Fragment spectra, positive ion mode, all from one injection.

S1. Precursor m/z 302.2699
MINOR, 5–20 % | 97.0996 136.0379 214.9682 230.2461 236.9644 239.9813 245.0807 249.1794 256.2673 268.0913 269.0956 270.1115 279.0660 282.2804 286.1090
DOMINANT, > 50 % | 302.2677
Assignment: Best ion formula, uncertain: C17H36NO3+. A better scan would help confirm this. Retention time: 227 s.

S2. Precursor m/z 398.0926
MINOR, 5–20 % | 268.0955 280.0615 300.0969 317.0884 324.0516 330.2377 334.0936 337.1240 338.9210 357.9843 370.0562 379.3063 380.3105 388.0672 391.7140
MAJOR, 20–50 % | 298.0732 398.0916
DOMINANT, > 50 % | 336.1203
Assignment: Formula candidates: C17H20NO8S+ (63% of fragment height). Retention time: 240 s.

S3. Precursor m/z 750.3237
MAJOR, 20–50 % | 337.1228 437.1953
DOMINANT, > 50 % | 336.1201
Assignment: Formula candidates: C44H48NO10+ (59% of fragment height). Retention time: 241 s.

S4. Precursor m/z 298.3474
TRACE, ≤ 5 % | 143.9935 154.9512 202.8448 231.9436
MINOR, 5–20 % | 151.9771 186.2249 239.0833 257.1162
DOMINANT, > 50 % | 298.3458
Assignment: Best ion formula, uncertain: C20H44N+. A better scan would help confirm this. Retention time: 262 s.

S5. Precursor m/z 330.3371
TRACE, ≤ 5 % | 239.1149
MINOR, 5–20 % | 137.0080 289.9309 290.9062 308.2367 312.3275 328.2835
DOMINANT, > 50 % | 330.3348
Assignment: Best ion formula, uncertain: C20H44NO2+. Retention time: 265 s.

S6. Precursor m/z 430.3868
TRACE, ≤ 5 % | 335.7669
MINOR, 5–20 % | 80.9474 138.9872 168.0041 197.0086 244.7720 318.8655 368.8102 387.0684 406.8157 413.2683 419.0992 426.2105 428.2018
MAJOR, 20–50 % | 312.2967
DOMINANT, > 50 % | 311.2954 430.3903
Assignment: Best ion formula, uncertain: C25H52NO4+. A better scan would help confirm this. Estimated probability 0.76. Retention time: 295 s.
Assigned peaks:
  311.2954 = C20H39O2+
  430.3903 = C25H52NO4+ precursor

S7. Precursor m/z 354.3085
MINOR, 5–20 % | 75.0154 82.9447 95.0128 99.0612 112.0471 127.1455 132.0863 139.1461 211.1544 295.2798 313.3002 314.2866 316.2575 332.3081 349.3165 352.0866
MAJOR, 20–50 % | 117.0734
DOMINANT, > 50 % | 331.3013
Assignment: Fragments with one fitting formula: 139.1461 C10H19+, 95.0128 C5H3O2+. Retention time: 302 s.

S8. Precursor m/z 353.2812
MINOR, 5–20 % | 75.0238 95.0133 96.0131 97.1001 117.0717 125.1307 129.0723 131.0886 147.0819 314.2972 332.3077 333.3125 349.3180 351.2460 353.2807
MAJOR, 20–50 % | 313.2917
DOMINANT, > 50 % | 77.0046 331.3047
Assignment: Fragments with one fitting formula: 125.1307 C9H17+, 97.1001 C7H13+. Retention time: 307 s.

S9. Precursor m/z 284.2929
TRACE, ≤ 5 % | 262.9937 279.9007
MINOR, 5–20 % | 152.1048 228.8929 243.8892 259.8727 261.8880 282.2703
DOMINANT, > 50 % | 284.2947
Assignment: Best ion formula, uncertain: C18H38NO+. A better scan would help confirm this. Retention time: 332 s.

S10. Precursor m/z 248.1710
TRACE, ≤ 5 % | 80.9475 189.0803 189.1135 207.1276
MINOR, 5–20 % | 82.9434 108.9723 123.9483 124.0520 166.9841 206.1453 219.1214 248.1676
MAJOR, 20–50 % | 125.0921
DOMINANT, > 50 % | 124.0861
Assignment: Best ion formula, uncertain: C12H19N6+. What was isolated is the M+1 isotope of that ion. Estimated probability 0.79. Retention time: 365 s.

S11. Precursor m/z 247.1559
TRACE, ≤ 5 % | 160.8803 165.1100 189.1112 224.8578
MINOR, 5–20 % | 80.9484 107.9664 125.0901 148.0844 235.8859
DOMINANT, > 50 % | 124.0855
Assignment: Formula candidates: C13H19N4O+ (38% of fragment height). If right, neutral C13H18N4O, [M+H]+. If C13H19N4O+: assigned ions: 189.1112 C10H13N4+, 124.0855 C6H10N3+. Retention time: 368 s.

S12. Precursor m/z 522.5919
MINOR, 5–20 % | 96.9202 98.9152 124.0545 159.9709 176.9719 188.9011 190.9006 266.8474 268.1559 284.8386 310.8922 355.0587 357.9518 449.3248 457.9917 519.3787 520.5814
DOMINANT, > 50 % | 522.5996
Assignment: Best ion formula, uncertain: C36H76N+. A better scan would help confirm this. Retention time: 396 s.

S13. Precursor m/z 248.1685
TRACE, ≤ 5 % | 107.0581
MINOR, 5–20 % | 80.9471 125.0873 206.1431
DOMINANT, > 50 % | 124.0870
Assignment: Best ion formula, uncertain: C12H19N6+. What was isolated is the M+1 isotope of that ion. Estimated probability 0.79. Retention time: 399 s.

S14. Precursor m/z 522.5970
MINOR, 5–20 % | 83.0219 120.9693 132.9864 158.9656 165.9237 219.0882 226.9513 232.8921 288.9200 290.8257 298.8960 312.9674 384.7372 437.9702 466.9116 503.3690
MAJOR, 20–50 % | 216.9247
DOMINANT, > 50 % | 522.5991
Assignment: Best ion formula, uncertain: C36H76N+. Some main peaks are unassigned, so the spectrum may be mixed. Retention time: 438 s.

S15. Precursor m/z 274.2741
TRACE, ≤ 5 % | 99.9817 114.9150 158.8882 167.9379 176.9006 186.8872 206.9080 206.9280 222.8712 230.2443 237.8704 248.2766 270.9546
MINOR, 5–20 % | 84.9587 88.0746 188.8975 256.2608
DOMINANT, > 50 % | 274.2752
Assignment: The ion is C16H36NO2+. Retention time: 451 s.

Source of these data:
Species: Homo sapiens
Instrument: maXis
Sample metadata: run type: standard
Study: DrugMetabolism
Tags: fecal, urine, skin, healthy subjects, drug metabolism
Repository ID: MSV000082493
